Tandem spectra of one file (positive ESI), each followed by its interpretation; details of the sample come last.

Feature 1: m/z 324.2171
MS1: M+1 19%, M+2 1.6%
ions = {57.0707: (157, "C4H9+"), 59.0499: (144, "C3H7O+"), 87.0448: (87, "C4H7O2+"), 89.0603: 81, 97.0058: 132, 97.0090: 148, 101.0604: (150, "C5H9O2+"), 112.8414: 63, 115.0757: (109, "C6H11O2+"), 149.0236: (1000, "C8H5O3+"), 154.1546: 78, 167.0346: (88, "C8H7O4+"), 180.8948: 108, 191.0704: 170, 209.0813: (226, "C11H13O4+")}
ID: C18H30NO4+; most likely C18H26O4 as [M+NH4]+. No structure assigned. Estimated probability 0.72. RT 492 s. Collision energy 27.5.
Chance of each structure for C18H26O4 [M+NH4]+: 2-O-heptyl 1-O-propyl benzene-1,2-dicarboxylate, CCCCCCCOC(=O)c1ccccc1C(=O)OCCC (16%); CCCOC(=O)c1ccccc1C(=O)OC(C(C)C)C(C)C (6%); 4-O-heptyl 1-O-propyl benzene-1,4-dicarboxylate, CCCCCCCOC(=O)c1ccc(C(=O)OCCC)cc1 (5%); 3-O-heptyl 1-O-propyl benzene-1,3-dicarboxylate, CCCCCCCOC(=O)c1cccc(C(=O)OCCC)c1 (3%); other (70%)

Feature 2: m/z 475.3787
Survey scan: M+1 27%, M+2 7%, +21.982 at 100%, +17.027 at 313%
ions = {57.0708: (926, "C4H9+"), 64.9508: 75, 66.9000: 68, 71.0863: (956, "C5H11+"), 80.9485: 85, 85.1019: (1000, "C6H13+"), 97.0062: 245, 99.1174: (101, "C7H15+"), 128.9537: 95, 135.0033: 82, 149.0235: (543, "C8H5O3+"), 153.8956: 74, 154.9727: 75, 167.0332: 79, 187.9279: 77, 224.7522: 73, 274.1033: 76, 410.9330: 74}
ID: C30H51O4+; most likely C30H50O4 as [M+H]+. No structure assigned. Estimated probability 0.85. RT 491 s. Collision energy 27.5.
Chance of each structure for C30H50O4 [M+H]+: bis(9-methyldecyl) benzene-1,2-dicarboxylate, CC(C)CCCCCCCCOC(=O)c1ccccc1C(=O)OCCCCCCCCC(C)C (15%); Diundecyl phthalate, CCCCCCCCCCCOC(=O)c1ccccc1C(=O)OCCCCCCCCCCC (7%); bis(3,7,7-trimethyloctyl) benzene-1,2-dicarboxylate, CC(CCCC(C)(C)C)CCOC(=O)c1ccccc1C(=O)OCCC(C)CCCC(C)(C)C (5%); other (73%)

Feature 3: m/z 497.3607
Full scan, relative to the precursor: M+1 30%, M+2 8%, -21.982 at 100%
ions = {58.9263: 33, 78.9016: 30, 84.9579: 34, 89.0604: 107, 97.0060: 105, 97.0094: 61, 106.0120: 38, 118.8996: 32, 133.0863: 104, 164.9205: 41, 232.9076: 47, 277.2180: (39, "C18H29O2+"), 329.1730: (52, "C18H26NaO4+"), 343.1888: (48, "C19H28NaO4+"), 416.1037: 34, 497.3608: (1000, "precursor")}
ID: Ion formula probably C30H50NaO4+. Another ion of the same compound would help confirm this. Estimated probability 0.83. RT 491 s. Collision energy 27.5.

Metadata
Source: Homo sapiens
MS platform: Thermo Q Exactive Orbitrap
Preparation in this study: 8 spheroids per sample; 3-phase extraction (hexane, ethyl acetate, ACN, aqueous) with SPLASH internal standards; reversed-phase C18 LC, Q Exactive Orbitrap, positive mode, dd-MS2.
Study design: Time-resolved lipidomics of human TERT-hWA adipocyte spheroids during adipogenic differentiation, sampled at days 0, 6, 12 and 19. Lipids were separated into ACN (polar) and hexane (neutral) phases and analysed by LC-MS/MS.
Extract: hexane phase
Method: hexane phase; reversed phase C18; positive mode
Material: Adipocyte spheroids
Treatment: adipogenic differentiation cocktail
Time: day 19
Strain: TERT-hWA
Study: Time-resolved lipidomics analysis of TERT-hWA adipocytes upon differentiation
